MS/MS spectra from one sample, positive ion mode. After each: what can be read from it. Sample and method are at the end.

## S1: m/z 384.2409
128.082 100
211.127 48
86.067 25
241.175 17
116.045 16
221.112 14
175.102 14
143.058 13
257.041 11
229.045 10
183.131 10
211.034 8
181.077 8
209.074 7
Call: Fragments with one fitting formula: 128.082 C5H10N3O+. Elutes at 3.3 min.

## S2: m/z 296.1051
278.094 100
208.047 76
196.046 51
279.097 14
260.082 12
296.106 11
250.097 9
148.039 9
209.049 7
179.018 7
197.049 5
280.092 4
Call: Tentative composition C15H19ClNO3+. Some main peaks are unassigned, so the spectrum may be mixed. Elutes at 3.3 min.

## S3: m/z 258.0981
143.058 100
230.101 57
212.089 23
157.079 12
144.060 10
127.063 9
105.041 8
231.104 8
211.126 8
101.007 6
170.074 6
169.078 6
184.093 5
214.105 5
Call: Candidate ion formulas, none certain: C11H16NO6+, score 0.52. If right, neutral C11H15NO6, [M+H]+. Elutes at 3.6 min.

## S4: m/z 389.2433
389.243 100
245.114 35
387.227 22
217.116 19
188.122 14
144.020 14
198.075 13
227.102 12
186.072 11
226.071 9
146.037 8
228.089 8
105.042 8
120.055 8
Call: Fragments with one fitting formula: 120.055 C6H6N3+. Elutes at 3.6 min.

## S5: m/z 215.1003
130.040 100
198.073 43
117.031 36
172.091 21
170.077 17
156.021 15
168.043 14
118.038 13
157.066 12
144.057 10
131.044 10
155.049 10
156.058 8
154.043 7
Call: Neutral losses: NH3 to 198.073. Elutes at 3.7 min.

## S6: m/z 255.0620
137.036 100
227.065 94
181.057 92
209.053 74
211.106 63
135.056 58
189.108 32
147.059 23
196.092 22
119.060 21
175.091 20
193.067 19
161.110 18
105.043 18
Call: Fragments with one fitting formula: 119.060 C7H7N2+. Elutes at 3.8 min.

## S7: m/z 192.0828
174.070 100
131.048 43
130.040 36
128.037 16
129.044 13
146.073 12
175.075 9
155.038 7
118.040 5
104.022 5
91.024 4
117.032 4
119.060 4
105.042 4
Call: No annotation. Elutes at 4.0 min.

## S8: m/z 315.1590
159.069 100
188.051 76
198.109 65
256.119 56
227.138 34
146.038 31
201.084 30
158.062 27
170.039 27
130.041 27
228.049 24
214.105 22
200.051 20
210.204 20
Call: Unknown. Elutes at 4.0 min.

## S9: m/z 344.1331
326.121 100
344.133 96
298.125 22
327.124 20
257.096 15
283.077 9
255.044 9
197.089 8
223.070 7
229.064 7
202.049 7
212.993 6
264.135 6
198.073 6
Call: Neutral losses: H2O to 326.121. Candidate ion formulas, none certain: C19H22NO3S+, score 0.28. Elutes at 4.0 min.

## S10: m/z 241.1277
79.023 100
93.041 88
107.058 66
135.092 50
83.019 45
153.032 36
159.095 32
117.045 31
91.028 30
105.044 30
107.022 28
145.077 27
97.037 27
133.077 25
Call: Fragments with one fitting formula: 105.044 C6H5N2+. Elutes at 4.1 min.

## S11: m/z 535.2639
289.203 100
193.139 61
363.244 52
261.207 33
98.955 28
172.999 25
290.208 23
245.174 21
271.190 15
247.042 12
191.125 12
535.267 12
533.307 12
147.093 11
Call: No annotation. Elutes at 4.1 min.

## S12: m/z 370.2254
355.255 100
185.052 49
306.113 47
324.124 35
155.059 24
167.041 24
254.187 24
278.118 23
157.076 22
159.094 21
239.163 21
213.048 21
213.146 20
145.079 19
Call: Fragments with one fitting formula: 157.076 C10H9N2+. Elutes at 4.2 min.

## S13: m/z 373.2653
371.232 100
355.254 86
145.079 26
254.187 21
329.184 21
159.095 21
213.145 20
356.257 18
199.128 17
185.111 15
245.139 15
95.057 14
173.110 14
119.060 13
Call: Neutral losses: H2O to 355.254. Fragments with one fitting formula: 119.060 C7H7N2+. Elutes at 4.2 min.

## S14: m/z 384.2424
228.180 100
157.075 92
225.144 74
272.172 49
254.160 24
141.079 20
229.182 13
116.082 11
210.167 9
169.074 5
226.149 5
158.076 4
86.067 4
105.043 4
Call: Fragments with one fitting formula: 157.075 C10H9N2+, 116.082 C4H10N3O+. Elutes at 4.3 min.

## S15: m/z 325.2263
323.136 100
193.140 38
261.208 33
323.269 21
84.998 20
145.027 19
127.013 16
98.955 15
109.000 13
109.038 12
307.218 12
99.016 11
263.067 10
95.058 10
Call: Unknown. Elutes at 4.4 min.

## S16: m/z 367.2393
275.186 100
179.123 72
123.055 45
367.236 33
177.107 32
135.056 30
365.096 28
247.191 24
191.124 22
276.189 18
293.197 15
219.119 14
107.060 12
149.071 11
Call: Fragments with one fitting formula: 107.060 C6H7N2+. Elutes at 4.5 min.

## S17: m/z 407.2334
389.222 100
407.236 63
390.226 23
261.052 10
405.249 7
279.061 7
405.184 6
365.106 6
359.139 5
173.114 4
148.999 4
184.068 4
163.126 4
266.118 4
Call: Tentative composition C25H31N2O3+. Elutes at 4.5 min.
Peak formulas, by exact mass: 266.118 C17H16NO2+; 389.222 C25H29N2O2+ (loss of H2O); 407.236 C25H31N2O3+ (precursor)

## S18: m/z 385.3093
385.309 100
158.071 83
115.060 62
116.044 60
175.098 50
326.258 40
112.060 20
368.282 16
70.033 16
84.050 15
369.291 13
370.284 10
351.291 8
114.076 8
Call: Neutral losses: NH3 to 368.282. Fragments with one fitting formula: 158.071 C9H8N3+. Elutes at 4.5 min.

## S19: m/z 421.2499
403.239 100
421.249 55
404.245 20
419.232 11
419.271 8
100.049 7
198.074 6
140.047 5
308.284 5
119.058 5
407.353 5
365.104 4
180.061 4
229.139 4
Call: Tentative composition C26H33N2O3+. Elutes at 4.7 min.
Peak formulas, by exact mass: 403.239 C26H31N2O2+ (loss of H2O); 404.245 C26H32N2O2+•; 421.249 C26H33N2O3+ (precursor)

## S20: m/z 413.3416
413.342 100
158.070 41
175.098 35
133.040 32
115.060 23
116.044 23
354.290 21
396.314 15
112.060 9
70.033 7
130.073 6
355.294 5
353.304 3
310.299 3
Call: Neutral losses: NH3 to 396.314. Fragments with one fitting formula: 158.070 C9H8N3+. Elutes at 4.9 min.

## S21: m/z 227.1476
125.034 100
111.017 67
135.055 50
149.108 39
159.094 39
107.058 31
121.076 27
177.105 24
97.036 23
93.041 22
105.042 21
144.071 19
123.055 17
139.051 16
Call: Fragments with one fitting formula: 125.034 C5H5N2O2+. Elutes at 4.9 min.

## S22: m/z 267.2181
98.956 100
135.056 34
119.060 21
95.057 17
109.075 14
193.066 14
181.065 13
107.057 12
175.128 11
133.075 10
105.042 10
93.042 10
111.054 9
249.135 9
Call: No annotation. Elutes at 5.0 min.

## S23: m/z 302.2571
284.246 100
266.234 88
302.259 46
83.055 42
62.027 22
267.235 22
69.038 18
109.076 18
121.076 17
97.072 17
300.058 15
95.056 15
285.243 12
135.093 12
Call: Neutral losses: H2O to 284.246. Fragments with one fitting formula: 121.076 C7H9N2+, 109.076 C6H9N2+. Elutes at 5.0 min.

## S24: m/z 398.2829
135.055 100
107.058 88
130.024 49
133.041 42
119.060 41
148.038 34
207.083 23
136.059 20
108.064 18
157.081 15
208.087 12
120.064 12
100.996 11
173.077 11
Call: Fragments with one fitting formula: 119.060 C7H7N2+. Elutes at 5.3 min.

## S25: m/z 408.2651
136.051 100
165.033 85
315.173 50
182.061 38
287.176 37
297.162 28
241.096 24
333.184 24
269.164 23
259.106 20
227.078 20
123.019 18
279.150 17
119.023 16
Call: Candidate ion formulas, none certain: C25H34N3O2+, score 0.72. If right, neutral C25H33N3O2, [M+H]+. Under C25H34N3O2+: peaks explained: 315.173 C23H23O+, 297.162 C23H21+, 287.176 C17H23N2O2+, 279.150 C18H19N2O+, 269.164 C17H21N2O+, 241.096 C14H13N2O2+, 182.061 C12H8NO+, 123.019 C5H3N2O2+. Elutes at 5.4 min.

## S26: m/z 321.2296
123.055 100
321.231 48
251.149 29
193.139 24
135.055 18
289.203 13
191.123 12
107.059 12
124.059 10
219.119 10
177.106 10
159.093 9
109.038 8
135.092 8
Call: Neutral losses: CH4O to 289.203. Fragments with one fitting formula: 135.092 C8H11N2+. Elutes at 5.5 min.

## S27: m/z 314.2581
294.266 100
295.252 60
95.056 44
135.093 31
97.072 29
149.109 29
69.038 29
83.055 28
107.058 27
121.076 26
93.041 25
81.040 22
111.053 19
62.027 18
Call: Fragments with one fitting formula: 121.076 C7H9N2+. Elutes at 5.5 min.

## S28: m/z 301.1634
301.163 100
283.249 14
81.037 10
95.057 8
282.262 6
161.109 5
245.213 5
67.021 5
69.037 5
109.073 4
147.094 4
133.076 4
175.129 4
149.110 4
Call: Fragments with one fitting formula: 133.076 C8H9N2+. Elutes at 5.6 min.

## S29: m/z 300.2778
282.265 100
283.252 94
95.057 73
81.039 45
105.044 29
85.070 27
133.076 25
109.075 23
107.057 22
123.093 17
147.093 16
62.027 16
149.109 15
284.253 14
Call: Neutral losses: NH3 to 283.252. Elutes at 5.7 min.

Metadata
Sample origin: Amycolatopsis sp. AA4
Acquired on: impact HD
Run details: time: 4 days; method: C18 reversed phase, positive ESI, Q-TOF (impact HD); strain: AA4; extract: 50% methanol in water; genome: CP024894; medium: ISP2 agar
Project: Amycolatopsis sp AA4 - small dataset
Accession: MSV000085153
